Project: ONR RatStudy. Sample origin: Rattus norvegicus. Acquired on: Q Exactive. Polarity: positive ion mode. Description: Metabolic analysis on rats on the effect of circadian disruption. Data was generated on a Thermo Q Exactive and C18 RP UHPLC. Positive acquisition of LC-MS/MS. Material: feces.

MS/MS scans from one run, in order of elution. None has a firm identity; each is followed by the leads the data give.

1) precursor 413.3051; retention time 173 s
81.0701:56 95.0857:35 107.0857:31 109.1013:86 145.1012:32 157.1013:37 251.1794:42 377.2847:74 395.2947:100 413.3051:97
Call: Mass differences fit H2O to 395.2947, 2 H2O to 377.2847. Fragments with one fitting formula: 157.1013 C12H13+, 145.1012 C11H13+, 109.1013 C8H13+, 107.0857 C8H11+, 95.0857 C7H11+, 81.0701 C6H9+. No formula scored well. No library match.

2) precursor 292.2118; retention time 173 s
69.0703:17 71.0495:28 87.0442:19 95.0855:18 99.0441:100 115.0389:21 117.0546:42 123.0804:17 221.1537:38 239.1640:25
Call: A weak lead: FA 14:1;O3, C14H26O5, [M+NH4]+. Estimated probability 0.71.
Peak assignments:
- 239.1640 C14H23O3+
- 221.1537 C14H21O2+
- 123.0804 C8H11O+
- 117.0546 C5H9O3+
- 115.0389 C5H7O3+
- 99.0441 C5H7O2+
- 95.0855 C7H11+
- 87.0442 C4H7O2+
- 71.0495 C4H7O+
- 69.0703 C5H9+

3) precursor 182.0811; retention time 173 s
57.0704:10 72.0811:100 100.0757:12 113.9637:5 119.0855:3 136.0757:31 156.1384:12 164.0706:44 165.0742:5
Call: The ion is C9H12NO3+.

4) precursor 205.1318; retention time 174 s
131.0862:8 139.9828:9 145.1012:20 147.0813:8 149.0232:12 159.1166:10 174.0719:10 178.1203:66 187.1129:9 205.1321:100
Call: Ion formula probably C10H18N2NaO+. Estimated probability 0.61.
Peak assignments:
- 205.1321 C10H18N2NaO+ (precursor)
- 178.1203 C9H17NNaO+
- 131.0862 C10H11+

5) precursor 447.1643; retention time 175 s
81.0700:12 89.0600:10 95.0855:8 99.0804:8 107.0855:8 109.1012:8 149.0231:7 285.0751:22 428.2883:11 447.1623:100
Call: Fragments with one fitting formula: 109.1012 C8H13+, 107.0855 C8H11+, 95.0855 C7H11+, 89.0600 C4H9O2+, 81.0700 C6H9+. Possible markers: 89.0600 (polyethylene glycol unit). No formula scored well. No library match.

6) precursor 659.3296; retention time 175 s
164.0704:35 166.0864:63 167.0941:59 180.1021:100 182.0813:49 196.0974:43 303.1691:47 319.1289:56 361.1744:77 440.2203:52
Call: No formula scored well. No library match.

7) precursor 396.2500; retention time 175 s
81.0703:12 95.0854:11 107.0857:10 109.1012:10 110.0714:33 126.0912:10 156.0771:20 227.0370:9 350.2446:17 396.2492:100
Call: Likely formula C20H33N3O5 ([M+H]+, ion C20H34N3O5+). Class: Carboxylic acids and derivatives. Estimated probability 0.88.
Peak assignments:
- 396.2492 C20H34N3O5+ (precursor)
- 350.2446 C19H32N3O3+
- 156.0771 C6H10N3O2+
- 126.0912 C7H12NO+
- 110.0714 C5H8N3+
- 109.1012 C8H13+
- 107.0857 C8H11+
- 95.0854 C7H11+
- 81.0703 C6H9+
Ranked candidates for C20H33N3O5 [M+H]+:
- 0.15 O=C(O)CCCCCCCCCCCCC(=O)NC(Cc1cnc[nH]1)C(=O)O (in silico)
- 0.03 CCCCCCCCCCOC(=O)CCC(=O)NC(Cc1cnc[nH]1)C(=O)O (in silico)
- 0.82 other

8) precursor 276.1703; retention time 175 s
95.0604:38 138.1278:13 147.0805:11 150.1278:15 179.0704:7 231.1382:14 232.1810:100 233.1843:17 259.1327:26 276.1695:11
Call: Mass differences fit CO2 to 232.1810. Fragments with one fitting formula: 150.1278 C10H16N+, 138.1278 C9H16N+, 95.0604 C5H7N2+. Formula candidates: C15H22N3O2+ 0.21. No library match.

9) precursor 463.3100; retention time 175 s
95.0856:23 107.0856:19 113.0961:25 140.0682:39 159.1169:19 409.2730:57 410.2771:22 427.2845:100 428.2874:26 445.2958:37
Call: Fragments with one fitting formula: 159.1169 C12H15+, 107.0856 C8H11+, 95.0856 C7H11+. No formula scored well. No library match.

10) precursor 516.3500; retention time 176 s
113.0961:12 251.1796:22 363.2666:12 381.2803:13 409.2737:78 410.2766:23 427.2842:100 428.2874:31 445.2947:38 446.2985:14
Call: Likely formula C27H46O8 ([M+NH4]+, ion C27H50NO8+). Class: Steroids and steroid derivatives. Estimated probability 0.86.
Peak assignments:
- 445.2947 C27H41O5+
- 427.2842 C27H39O4+
- 381.2803 C26H37O2+
- 251.1796 C19H23+
- 113.0961 C7H13O+

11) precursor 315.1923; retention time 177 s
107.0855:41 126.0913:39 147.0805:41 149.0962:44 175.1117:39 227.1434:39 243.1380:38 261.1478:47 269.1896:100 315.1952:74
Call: Ion formula probably C20H27O3+. Estimated probability 0.80.
Peak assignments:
- 315.1952 C20H27O3+ (precursor)
- 269.1896 C19H25O+
- 261.1478 C16H21O3+
- 243.1380 C16H19O2+
- 227.1434 C16H19O+
- 175.1117 C12H15O+
- 149.0962 C10H13O+
- 147.0805 C10H11O+
- 107.0855 C8H11+

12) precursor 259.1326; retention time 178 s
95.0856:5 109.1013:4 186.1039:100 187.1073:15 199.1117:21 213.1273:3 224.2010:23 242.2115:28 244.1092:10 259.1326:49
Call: Likely formula C16H18O3 ([M+H]+, ion C16H19O3+). Estimated probability 0.76.
Peak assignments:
- 259.1326 C16H19O3+ (precursor)
- 199.1117 C14H15O+
- 186.1039 C13H14O+•
- 95.0856 C7H11+

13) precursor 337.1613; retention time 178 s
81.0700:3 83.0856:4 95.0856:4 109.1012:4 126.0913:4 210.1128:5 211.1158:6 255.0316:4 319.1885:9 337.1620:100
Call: Likely formula C16H26O6 ([M+Na]+, ion C16H26NaO6+). This scan alone may not settle the call. Estimated probability 0.87.
Peak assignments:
- 337.1620 C16H26NaO6+ (precursor)
- 109.1012 C8H13+
- 95.0856 C7H11+
- 83.0856 C6H11+
- 81.0700 C6H9+

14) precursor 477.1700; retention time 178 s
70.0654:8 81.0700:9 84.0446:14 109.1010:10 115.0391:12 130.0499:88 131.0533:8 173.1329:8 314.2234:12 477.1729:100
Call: Fragments with one fitting formula: 173.1329 C13H17+, 130.0499 C5H8NO3+, 115.0391 C5H7O3+, 109.1010 C8H13+, 84.0446 C4H6NO+, 81.0700 C6H9+, 70.0654 C4H8N+. Possible markers: 84.0446 (glutamate or glutamine fragment). No formula scored well. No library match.

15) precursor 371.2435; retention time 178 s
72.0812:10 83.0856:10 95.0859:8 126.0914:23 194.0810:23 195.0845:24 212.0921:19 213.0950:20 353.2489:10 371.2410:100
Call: Ion formula probably C20H35O6+. Another ion of the same compound would help confirm this.

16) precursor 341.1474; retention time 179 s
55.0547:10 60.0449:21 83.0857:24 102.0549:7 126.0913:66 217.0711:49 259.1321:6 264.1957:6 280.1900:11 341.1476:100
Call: Likely formula C17H22N2O4 ([M+Na]+, ion C17H22N2NaO4+). Another ion of the same compound would help confirm this. Estimated probability 0.86.
Peak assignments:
- 341.1476 C17H22N2NaO4+ (precursor)
- 217.0711 C10H12NNaO3+•
- 126.0913 C7H12NO+
- 102.0549 C4H8NO2+
- 83.0857 C6H11+
- 60.0449 C2H6NO+
- 55.0547 C4H7+

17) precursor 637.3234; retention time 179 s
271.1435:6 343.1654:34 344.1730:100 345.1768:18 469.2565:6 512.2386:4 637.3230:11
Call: Likely formula C17H22N2O4 ([2M+H]+, ion C34H45N4O8+). Another ion of the same compound would help confirm this. Estimated probability 0.80.
Peak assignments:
- 637.3230 C34H45N4O8+ (precursor)
- 344.1730 C19H24N2O4+•
- 343.1654 C19H23N2O4+
- 271.1435 C16H19N2O2+

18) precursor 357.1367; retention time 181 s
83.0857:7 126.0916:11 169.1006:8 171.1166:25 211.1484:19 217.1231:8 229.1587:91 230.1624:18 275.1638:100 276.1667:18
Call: Ion formula probably C17H25O6S+. This scan alone may not settle the call. Estimated probability 0.60.
Peak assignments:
- 275.1638 C17H23O3+
- 229.1587 C16H21O+
- 217.1231 C14H17O2+
- 211.1484 C16H19+
- 171.1166 C13H15+
- 169.1006 C13H13+
- 83.0857 C6H11+

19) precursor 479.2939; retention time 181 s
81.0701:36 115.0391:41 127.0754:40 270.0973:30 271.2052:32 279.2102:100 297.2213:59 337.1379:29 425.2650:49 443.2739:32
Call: Mass differences fit 2 H2O to 443.2739. Fragments with one fitting formula: 115.0391 C5H7O3+, 81.0701 C6H9+. Formula candidates: C26H43N2O4S+ 0.38. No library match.

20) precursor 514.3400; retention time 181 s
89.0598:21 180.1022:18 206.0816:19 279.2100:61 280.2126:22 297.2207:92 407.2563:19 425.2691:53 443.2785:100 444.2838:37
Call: Ion formula probably C27H48NO8+. Estimated probability 0.78.
Peak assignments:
- 443.2785 C27H39O5+
- 425.2691 C27H37O4+
- 279.2100 C21H27+
- 206.0816 C11H12NO3+
- 180.1022 C10H14NO2+

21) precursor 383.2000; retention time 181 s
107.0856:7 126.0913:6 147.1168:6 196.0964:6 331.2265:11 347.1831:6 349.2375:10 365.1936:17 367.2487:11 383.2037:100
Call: Fragments with one fitting formula: 147.1168 C11H15+, 107.0856 C8H11+. No formula scored well. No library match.

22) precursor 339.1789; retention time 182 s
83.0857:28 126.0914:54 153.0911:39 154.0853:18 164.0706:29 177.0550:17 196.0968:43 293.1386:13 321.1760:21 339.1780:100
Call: Ion formula probably C16H28NaO6+. The call may need more than this one scan. Estimated probability 0.53.
Peak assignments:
- 339.1780 C16H28NaO6+ (precursor)
- 177.0550 C10H9O3+
- 153.0911 C9H13O2+
- 83.0857 C6H11+

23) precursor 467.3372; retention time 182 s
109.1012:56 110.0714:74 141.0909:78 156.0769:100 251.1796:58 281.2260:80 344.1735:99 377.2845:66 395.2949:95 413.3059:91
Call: Likely formula C27H46O6 ([M+H]+, ion C27H47O6+). Class: Steroids and steroid derivatives. This scan alone may not settle the call. Estimated probability 0.88.
Peak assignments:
- 413.3059 C27H41O3+
- 395.2949 C27H39O2+
- 377.2845 C27H37O+
- 251.1796 C19H23+
- 141.0909 C8H13O2+
- 109.1012 C8H13+

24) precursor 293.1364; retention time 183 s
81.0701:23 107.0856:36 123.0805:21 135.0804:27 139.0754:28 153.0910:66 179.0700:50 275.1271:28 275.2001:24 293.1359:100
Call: Mass differences fit H2O to 275.1271. Formula candidates: C16H21O5+ 0.77. The first would be C16H20O5 as [M+H]+. Assuming C16H21O5+: assigned ions: 275.1271 C16H19O4+, 179.0700 C10H11O3+, 153.0910 C9H13O2+, 139.0754 C8H11O2+, 135.0804 C9H11O+, 123.0805 C8H11O+, 107.0856 C8H11+, 81.0701 C6H9+. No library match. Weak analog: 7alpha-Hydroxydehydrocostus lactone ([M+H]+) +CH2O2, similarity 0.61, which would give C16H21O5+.

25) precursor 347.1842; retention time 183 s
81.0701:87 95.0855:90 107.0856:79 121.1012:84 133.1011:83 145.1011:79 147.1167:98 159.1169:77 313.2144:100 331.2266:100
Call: The ion is C20H27O5+. Estimated probability 0.92.
Peak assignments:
- 159.1169 C12H15+
- 147.1167 C11H15+
- 145.1011 C11H13+
- 133.1011 C10H13+
- 107.0856 C8H11+
- 95.0855 C7H11+
- 81.0701 C6H9+

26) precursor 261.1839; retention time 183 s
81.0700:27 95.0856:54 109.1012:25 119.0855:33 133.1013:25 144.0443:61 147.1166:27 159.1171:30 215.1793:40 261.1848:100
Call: The ion is C17H25O2+. Estimated probability 1.00.
Peak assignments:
- 261.1848 C17H25O2+ (precursor)
- 215.1793 C16H23+
- 159.1171 C12H15+
- 147.1166 C11H15+
- 133.1013 C10H13+
- 119.0855 C9H11+
- 109.1012 C8H13+
- 95.0856 C7H11+
- 81.0700 C6H9+

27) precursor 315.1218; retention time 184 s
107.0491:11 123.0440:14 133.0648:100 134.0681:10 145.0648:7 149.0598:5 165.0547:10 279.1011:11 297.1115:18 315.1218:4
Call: [M+H]+ of C18H18O5; a weak lead is 6-Hydroxyenterolactone, O=C1OCC(Cc2cccc(O)c2)C1Cc1cc(O)ccc1O or something close to it. Class: Furanoid lignans. Estimated probability 0.52.
Peak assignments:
- 315.1218 C18H19O5+ (precursor)
- 297.1115 C18H17O4+
- 279.1011 C18H15O3+
- 165.0547 C9H9O3+
- 149.0598 C9H9O2+
- 145.0648 C10H9O+
- 133.0648 C9H9O+
- 123.0440 C7H7O2+
- 107.0491 C7H7O+
Ranked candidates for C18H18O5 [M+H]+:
- 0.26 5-Hydroxyenterolactone, O=C1OCC(Cc2cccc(O)c2)C1Cc1cc(O)cc(O)c1
- 0.10 4'-Hydroxyenterolactone, O=C1OCC(Cc2ccc(O)c(O)c2)C1Cc1cccc(O)c1
- 0.08 4-Hydroxyenterolactone, O=C1OCC(Cc2cccc(O)c2)C1Cc1ccc(O)c(O)c1
- 0.04 6'-Hydroxyenterolactone, O=C1OCC(Cc2cc(O)ccc2O)C1Cc1cccc(O)c1
- 0.04 6-Hydroxyenterolactone, O=C1OCC(Cc2cccc(O)c2)C1Cc1cc(O)ccc1O
- 0.48 other

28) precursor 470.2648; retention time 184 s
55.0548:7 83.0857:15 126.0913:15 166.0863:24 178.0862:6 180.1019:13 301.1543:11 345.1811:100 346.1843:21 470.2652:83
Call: Ion formula probably C26H36N3O5+. Possibly formed in the source. Estimated probability 0.88.
Peak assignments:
- 470.2652 C26H36N3O5+ (precursor)
- 345.1811 C19H25N2O4+
- 301.1543 C17H21N2O3+
- 180.1019 C10H14NO2+
- 178.0862 C10H12NO2+
- 166.0863 C9H12NO2+
- 126.0913 C7H12NO+
- 83.0857 C6H11+
- 55.0548 C4H7+

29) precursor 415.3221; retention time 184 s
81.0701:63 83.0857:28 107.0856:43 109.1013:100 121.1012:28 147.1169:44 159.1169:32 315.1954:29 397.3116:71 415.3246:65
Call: Mass differences fit H2O to 397.3116. Fragments with one fitting formula: 159.1169 C12H15+, 147.1169 C11H15+, 109.1013 C8H13+, 107.0856 C8H11+, 83.0857 C6H11+, 81.0701 C6H9+. No formula scored well. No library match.

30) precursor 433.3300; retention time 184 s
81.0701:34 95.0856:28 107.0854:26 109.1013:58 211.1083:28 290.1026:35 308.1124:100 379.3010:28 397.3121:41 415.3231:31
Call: Fragments with one fitting formula: 109.1013 C8H13+, 107.0854 C8H11+, 95.0856 C7H11+, 81.0701 C6H9+. No formula scored well. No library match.

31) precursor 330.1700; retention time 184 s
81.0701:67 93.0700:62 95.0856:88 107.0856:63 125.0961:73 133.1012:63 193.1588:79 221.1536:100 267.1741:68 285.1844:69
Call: Ion formula probably C19H24NO4+. Estimated probability 0.78.
Peak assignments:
- 221.1536 C14H21O2+
- 193.1588 C13H21O+
- 133.1012 C10H13+
- 125.0961 C8H13O+
- 107.0856 C8H11+
- 95.0856 C7H11+
- 93.0700 C7H9+
- 81.0701 C6H9+

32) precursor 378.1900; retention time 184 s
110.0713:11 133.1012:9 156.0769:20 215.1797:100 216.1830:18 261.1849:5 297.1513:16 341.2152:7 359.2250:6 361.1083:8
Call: Ion formula probably C18H29NNaO6+. Another ion of the same compound would help confirm this. Estimated probability 0.67.
Peak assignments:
- 261.1849 C17H25O2+
- 215.1797 C16H23+
- 133.1012 C10H13+

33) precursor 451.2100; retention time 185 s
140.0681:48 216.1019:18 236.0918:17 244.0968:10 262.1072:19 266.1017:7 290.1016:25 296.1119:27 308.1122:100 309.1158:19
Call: Ion formula probably C22H31N2O8+. Estimated probability 0.83.
Peak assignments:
- 308.1122 C15H18NO6+
- 296.1119 C14H18NO6+
- 290.1016 C15H16NO5+
- 266.1017 C13H16NO5+
- 262.1072 C14H16NO4+
- 244.0968 C14H14NO3+
- 236.0918 C12H14NO4+
- 216.1019 C13H14NO2+

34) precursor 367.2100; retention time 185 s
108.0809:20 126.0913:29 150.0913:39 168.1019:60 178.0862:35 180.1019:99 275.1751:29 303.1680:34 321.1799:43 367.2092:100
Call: Ion formula probably C20H31O6+. This scan alone may not settle the call. Much of the strong signal is not assigned to this ion.
